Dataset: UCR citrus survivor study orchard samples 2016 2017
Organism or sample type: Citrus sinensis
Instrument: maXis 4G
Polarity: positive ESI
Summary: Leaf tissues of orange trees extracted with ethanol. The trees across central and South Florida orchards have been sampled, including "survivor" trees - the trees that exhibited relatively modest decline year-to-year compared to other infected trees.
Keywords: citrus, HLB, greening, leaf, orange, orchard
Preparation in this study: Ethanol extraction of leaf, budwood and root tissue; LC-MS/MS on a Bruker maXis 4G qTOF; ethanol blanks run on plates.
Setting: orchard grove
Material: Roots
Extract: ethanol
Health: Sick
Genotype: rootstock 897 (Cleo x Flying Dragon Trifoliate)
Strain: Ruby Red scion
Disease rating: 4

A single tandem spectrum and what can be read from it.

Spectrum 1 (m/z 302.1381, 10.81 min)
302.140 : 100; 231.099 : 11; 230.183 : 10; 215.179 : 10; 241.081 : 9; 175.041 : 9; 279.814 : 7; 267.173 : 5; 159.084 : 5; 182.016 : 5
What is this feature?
Ion formula probably C17H20NO4+.
